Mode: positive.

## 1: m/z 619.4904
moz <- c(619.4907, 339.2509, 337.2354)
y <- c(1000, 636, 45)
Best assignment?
Ion formula probably C36H68NaO6+. This scan alone may not settle the call. Confidence 0.88. Eluted at 519 s.
Peak assignments: 337.2354: C18H34NaO4+; 339.2509: C18H36NaO4+; 619.4907: C36H68NaO6+ precursor

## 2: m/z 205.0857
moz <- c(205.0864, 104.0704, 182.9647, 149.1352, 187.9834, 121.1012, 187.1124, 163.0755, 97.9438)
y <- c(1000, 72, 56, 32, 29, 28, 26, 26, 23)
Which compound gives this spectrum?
Ion formula probably C12H13O3+. This scan alone may not settle the call. Eluted at 563 s.

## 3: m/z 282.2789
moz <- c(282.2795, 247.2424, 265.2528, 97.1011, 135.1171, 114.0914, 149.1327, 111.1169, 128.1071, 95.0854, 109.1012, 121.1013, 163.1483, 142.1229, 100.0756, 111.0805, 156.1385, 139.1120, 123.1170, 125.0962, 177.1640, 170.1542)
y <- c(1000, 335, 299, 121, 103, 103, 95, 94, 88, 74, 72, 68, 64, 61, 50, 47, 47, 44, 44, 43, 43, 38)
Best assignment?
A weak lead: FA 18:1 amide, C18H35NO, [M+H]+. Confidence 0.50. Eluted at 570 s.
Peak assignments: 95.0854: C7H11+ (loss of C11H25NO); 97.1011: C7H13+ (loss of C11H23NO); 100.0756: C5H10NO+ (loss of C13H26); 109.1012: C8H13+ (loss of C10H23NO); 111.0805: C7H11O+ (loss of C11H25N); 111.1169: C8H15+ (loss of C10H21NO); 114.0914: C6H12NO+ (loss of C12H24); 121.1013: C9H13+ (loss of C9H23NO); 123.1170: C9H15+ (loss of C9H21NO); 125.0962: C8H13O+ (loss of C10H23N); 128.1071: C7H14NO+ (loss of C11H22); 135.1171: C10H15+ (loss of C8H21NO); 139.1120: C9H15O+ (loss of C9H21N); 142.1229: C8H16NO+ (loss of C10H20); 149.1327: C11H17+ (loss of C7H19NO); 156.1385: C9H18NO+ (loss of C9H18); 170.1542: C10H20NO+ (loss of C8H16); 247.2424: C18H31+ (loss of H2O + NH3); 265.2528: C18H33O+ (loss of NH3); 282.2795: C18H36NO+ precursor

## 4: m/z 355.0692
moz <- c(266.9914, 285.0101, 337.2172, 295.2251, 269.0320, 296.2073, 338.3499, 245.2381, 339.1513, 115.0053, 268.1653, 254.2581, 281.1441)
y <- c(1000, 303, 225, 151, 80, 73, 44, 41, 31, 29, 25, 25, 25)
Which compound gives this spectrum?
Reads as siloxane background ion. This scan alone may not settle the call. Confidence 0.93. Eluted at 526 s.

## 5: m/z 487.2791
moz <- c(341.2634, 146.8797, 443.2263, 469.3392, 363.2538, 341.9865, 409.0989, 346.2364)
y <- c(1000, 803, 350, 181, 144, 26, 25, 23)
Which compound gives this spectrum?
Ion formula probably C23H45NaO7P+. This scan alone may not settle the call. Eluted at 547 s.

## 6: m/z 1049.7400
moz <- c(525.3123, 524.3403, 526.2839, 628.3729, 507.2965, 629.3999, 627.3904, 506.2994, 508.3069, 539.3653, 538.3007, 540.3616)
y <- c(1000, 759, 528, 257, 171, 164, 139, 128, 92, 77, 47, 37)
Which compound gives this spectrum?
Ion formula probably C52H109N2O14P2+. The selected precursor is its M+2 isotope peak. Eluted at 546 s.

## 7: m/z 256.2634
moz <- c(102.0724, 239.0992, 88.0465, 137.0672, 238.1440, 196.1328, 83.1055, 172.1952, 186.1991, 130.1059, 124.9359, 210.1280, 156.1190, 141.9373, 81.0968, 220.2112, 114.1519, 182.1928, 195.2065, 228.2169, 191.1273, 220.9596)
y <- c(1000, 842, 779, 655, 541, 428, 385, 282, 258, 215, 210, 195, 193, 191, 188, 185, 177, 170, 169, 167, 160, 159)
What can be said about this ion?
Ion formula probably C16H34NO+. Much of the strong signal is not assigned to this ion. Eluted at 553 s.

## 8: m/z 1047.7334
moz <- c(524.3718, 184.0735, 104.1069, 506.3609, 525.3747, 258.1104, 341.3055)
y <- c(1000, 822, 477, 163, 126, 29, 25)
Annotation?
The ion is C52H109N2O14P2+. Likely class: Glycerophospholipids. Confidence 0.99. Eluted at 543 s.
Peak assignments: 104.1069: C5H14NO+; 184.0735: C5H15NO4P+

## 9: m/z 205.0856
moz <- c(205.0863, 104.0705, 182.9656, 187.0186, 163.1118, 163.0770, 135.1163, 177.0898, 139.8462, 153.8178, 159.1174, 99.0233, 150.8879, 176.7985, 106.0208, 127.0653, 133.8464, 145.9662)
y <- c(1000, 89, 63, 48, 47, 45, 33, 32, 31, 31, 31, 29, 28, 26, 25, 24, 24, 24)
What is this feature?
Ion formula probably C12H13O3+. This scan alone may not settle the call. Eluted at 524 s.

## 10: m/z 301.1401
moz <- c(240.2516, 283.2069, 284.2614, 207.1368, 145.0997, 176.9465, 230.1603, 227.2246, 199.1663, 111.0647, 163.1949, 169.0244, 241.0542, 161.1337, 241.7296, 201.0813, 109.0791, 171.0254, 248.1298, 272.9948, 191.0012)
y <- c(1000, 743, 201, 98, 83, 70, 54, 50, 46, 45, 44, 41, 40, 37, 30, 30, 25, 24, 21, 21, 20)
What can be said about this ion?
Ion formula probably C16H22NaO4+. This scan alone may not settle the call. Much of the strong signal is not assigned to this ion. Eluted at 538 s.

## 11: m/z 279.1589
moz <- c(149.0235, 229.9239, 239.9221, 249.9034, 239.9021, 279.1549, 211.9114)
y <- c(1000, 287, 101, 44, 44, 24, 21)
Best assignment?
[M+H]+ of C16H22O4; a weak lead is Dibutyl phthalate, CCCCOC(=O)c1ccccc1C(=O)OCCCC or something close to it. Confidence 0.69. Eluted at 569 s.
Ranked candidates for C16H22O4 [M+H]+: 0.69 Dibutyl phthalate, CCCCOC(=O)c1ccccc1C(=O)OCCCC; 0.31 none of these
Peak assignments: 149.0235: C8H5O3+ (loss of C8H18O)

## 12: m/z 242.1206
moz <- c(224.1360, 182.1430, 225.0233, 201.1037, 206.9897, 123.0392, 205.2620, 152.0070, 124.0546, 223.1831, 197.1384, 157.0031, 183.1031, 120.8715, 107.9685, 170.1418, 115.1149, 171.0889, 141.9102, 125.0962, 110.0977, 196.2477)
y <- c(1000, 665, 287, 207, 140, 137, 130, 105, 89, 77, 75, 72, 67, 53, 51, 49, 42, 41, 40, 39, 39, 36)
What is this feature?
Ion formula probably C12H20NO2S+. This scan alone may not settle the call. Much of the strong signal is not assigned to this ion. Eluted at 571 s.

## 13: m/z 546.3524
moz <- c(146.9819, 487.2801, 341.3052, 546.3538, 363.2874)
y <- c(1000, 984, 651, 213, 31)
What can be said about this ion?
Likely the lipid LPC 18:0 (C26H54NO7P, [M+Na]+). Confidence 0.74. Eluted at 522 s.
Peak assignments: 146.9819: C2H5NaO4P+; 341.3052: C21H41O3+; 487.2801: C23H45NaO7P+ (loss of C3H9N); 546.3538: C26H54NNaO7P+ precursor

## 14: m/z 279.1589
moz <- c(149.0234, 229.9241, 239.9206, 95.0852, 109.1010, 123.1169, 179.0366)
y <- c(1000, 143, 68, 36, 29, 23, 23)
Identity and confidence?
Likely formula C16H22O4 ([M+H]+, ion C16H23O4+). Likely class: Benzene and substituted derivatives. Confidence 0.91. Eluted at 531 s.
Ranked candidates for C16H22O4 [M+H]+: 0.30 Dibutyl phthalate, CCCCOC(=O)c1ccccc1C(=O)OCCCC; 0.08 Diisobutyl phthalate, CC(C)COC(=O)c1ccccc1C(=O)OCC(C)C; 0.05 MEHP, CCCCC(CC)COC(=O)c1ccccc1C(=O)O; 0.05 Octyl hydrogen phthalate, CCCCCCCCOC(=O)c1ccccc1C(=O)O; 0.52 none of these
Peak assignments: 149.0234: C8H5O3+ (loss of C8H18O)

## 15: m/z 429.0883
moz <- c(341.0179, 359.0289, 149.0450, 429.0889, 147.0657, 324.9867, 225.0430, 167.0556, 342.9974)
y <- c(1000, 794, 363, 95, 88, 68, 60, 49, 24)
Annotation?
Reads as siloxane background ion. Confidence 0.95. Eluted at 561 s.

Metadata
MS platform: LTQ Velos ETD
Sample: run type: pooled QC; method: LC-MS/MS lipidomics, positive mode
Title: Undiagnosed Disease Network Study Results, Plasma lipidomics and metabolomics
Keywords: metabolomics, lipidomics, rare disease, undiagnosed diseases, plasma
